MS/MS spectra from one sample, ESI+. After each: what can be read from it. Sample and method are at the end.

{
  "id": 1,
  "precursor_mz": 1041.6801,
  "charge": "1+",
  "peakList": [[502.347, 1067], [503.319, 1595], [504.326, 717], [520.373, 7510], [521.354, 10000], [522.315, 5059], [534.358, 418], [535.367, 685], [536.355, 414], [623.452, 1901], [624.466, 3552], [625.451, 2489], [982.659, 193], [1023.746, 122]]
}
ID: Ion formula probably C52H101N2O14P2+. The selected precursor is its M+2 isotope peak. Observed at 6.8 min.

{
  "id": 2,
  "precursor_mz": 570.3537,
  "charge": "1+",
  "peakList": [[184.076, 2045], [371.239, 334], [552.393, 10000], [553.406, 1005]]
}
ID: The ion is C30H53NO7P+. A better scan would help confirm this. Much of the strong signal is not assigned to this ion. Observed at 6.9 min.

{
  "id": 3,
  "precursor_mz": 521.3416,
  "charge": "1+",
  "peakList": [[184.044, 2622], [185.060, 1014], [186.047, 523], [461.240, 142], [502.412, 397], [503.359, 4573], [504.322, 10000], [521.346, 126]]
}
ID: The ion is C26H51NO7P+. The selected precursor is its M+1 isotope peak. Observed at 6.9 min.

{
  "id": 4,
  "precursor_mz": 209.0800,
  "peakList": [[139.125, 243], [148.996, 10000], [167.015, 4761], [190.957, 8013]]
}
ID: Ion formula probably C11H13O4+. Much of the strong signal is not assigned to this ion. Observed at 7.0 min.

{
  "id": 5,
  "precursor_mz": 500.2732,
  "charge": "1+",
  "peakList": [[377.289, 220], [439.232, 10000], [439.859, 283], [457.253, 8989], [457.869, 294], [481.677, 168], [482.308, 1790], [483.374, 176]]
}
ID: The ion is C23H44NNaO7P+. A better scan would help confirm this. Much of the strong signal is not assigned to this ion. Observed at 7.0 min.

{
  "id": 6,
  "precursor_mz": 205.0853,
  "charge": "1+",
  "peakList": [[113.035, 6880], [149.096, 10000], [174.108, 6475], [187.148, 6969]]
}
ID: Ion formula probably C12H13O3+. Observed at 7.1 min.

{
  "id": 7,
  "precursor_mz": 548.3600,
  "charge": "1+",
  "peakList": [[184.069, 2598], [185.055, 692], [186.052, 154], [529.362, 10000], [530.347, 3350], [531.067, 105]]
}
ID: The ion is C28H53NO7P+. The selected precursor is its M+2 isotope peak. Observed at 7.2 min.

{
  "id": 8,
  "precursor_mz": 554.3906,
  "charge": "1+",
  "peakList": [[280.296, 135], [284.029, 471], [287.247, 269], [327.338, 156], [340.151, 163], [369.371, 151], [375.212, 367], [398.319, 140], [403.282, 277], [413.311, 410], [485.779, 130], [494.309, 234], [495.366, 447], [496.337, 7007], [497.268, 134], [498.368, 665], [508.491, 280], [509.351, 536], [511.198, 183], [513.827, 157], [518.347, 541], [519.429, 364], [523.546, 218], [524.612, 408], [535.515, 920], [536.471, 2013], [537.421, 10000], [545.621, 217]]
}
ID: Ion formula probably C26H57N3O7P+. A better scan would help confirm this. Much of the strong signal is not assigned to this ion. Observed at 7.3 min.

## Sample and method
Sample origin: Homo sapiens
Instrument: LTQ Velos ETD
Study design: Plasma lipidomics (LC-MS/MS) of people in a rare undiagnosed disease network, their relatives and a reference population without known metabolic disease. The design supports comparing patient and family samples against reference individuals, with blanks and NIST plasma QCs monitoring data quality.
Material: blood plasma
Clinical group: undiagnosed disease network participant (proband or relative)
Method: LC-MS/MS lipidomics positive mode
Title: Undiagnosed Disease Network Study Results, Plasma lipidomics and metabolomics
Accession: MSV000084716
